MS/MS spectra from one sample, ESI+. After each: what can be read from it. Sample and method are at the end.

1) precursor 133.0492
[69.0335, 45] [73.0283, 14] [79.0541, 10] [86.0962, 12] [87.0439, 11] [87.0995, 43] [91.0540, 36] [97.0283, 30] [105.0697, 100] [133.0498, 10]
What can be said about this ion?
Losses from the precursor: 2 H2O to 97.0283, CH2O2 to 87.0439, C2H4O2 to 73.0283, CH2O2 + H2O to 69.0335. Low-mass fragments fit 87.0439 C4H7O2+, 79.0541 C6H7+, 73.0283 C3H5O2+, 69.0335 C4H5O+. Formula: undetermined. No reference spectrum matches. Observed at 10 s.

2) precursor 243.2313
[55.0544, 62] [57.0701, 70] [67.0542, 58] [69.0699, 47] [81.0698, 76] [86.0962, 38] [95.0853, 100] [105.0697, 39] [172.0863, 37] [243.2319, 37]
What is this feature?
Low-mass fragments fit 69.0699 C5H9+, 57.0701 C4H9+, 55.0544 C4H7+. Formula: undetermined. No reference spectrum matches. Observed at 11 s.

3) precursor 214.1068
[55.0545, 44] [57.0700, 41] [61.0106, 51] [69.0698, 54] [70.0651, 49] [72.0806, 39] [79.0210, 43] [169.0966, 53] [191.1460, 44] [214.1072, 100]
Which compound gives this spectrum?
The ion is C10H16NO4+. This scan alone may not settle the call. Observed at 11 s.
Fragment ions: 55.0545: C4H7+; 57.0700: C4H9+; 69.0698: C5H9+; 70.0651: C4H8N+; 72.0806: C4H10N+; 214.1072: precursor

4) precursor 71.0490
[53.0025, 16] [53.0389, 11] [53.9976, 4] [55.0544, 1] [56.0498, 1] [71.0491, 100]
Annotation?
Ion C4H7O+, likely [M+H]+ of C4H6O; structure open. Observed at 11 s.

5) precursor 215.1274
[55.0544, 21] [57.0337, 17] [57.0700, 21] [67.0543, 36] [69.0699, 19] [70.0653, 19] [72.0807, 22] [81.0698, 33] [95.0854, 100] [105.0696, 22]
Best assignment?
Losses from the precursor: C6H10O4 to 69.0699. Low-mass fragments fit 95.0854 C7H11+, 81.0698 C6H9+, 72.0807 C4H10N+, 70.0653 C4H8N+, 69.0699 C5H9+, 67.0543 C5H7+, 57.0700 C4H9+, 57.0337 C3H5O+, 55.0544 C4H7+. Formula: undetermined. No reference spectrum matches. Observed at 12 s.

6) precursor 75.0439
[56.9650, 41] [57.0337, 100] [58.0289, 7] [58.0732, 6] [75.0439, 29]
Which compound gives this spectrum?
Ion C3H7O2+, likely [M+H]+ of C3H6O2; structure open. Observed at 14 s.
Ranked candidates: propionate, CCC(=O)O as [M+H]+ 0.21; Reuterin, O=CCCO as [M+H]+ 0.13; Hydroxyacetone, CC(=O)CO as [M+H]+ 0.11; Glycerol, OCC(O)CO as [M+H-H2O]+ 0.05; other 0.50
Fragment ions: 57.0337: C3H5O+ (loss of H2O); 75.0439: precursor

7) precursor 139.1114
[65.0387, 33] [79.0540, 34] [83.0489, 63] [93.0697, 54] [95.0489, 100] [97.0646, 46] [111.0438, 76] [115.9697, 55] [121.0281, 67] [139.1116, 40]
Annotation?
Losses from the precursor: C3H6 to 97.0646, C2H6O to 93.0697, C4H8 to 83.0489. Low-mass fragments fit 97.0646 C6H9O+, 95.0489 C6H7O+, 93.0697 C7H9+, 83.0489 C5H7O+, 79.0540 C6H7+, 65.0387 C5H5+. Formula: undetermined. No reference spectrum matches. Observed at 14 s.

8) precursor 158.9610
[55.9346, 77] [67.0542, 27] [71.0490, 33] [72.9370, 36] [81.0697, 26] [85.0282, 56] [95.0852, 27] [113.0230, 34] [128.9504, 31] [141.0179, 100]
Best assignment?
Likely iron adduct ion: FeC3H5NO3+. This scan alone may not settle the call. Observed at 14 s.

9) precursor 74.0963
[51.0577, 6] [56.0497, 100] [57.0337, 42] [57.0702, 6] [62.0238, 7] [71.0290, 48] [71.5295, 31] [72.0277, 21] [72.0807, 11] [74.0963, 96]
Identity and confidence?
Best ion formula, uncertain: C4H12N+. Observed at 14 s.

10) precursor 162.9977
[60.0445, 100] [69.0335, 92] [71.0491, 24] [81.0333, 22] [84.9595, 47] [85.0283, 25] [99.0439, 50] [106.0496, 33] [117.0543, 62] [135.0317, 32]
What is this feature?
Reads as inorganic or metal-containing ion. This scan alone may not settle the call. Observed at 14 s.

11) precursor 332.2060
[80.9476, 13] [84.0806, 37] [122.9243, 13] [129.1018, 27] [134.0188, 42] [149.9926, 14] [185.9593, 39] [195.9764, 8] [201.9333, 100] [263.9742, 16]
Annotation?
Low-mass fragments fit 129.1018 C6H13N2O+, 84.0806 C5H10N+. Formula: undetermined. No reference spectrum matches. Observed at 14 s.

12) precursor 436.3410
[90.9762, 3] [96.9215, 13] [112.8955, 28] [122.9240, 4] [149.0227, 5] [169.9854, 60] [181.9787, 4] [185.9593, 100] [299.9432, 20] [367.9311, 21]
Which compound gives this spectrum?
Best ion formula, uncertain: C26H46NO4+. This scan alone may not settle the call. Some main peaks are unassigned, so the spectrum may be mixed. Observed at 15 s.

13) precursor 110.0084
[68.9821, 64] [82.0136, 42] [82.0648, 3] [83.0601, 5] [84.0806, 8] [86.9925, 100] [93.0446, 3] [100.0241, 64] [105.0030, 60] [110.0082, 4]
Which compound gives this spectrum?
Likely magnesium adduct ion: MgC3H4NO2+. Observed at 15 s.

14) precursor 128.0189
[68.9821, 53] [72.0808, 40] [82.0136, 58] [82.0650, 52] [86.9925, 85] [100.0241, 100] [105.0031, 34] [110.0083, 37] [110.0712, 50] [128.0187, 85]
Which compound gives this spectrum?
Likely magnesium adduct ion: MgC3H6NO3+. This scan alone may not settle the call. Observed at 15 s.

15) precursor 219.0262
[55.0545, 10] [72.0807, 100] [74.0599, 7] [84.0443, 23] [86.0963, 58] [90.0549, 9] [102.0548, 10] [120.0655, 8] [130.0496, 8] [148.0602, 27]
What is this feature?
Low-mass fragments fit 130.0496 C5H8NO3+, 102.0548 C4H8NO2+, 90.0549 C3H8NO2+, 84.0443 C4H6NO+, 74.0599 C3H8NO+. Formula: undetermined. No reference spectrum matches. Observed at 16 s.

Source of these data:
Species: Mus musculus
Acquired on: Q Exactive
This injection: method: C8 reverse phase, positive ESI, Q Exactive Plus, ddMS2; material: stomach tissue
Project: Mice GIMap Stomach Positive
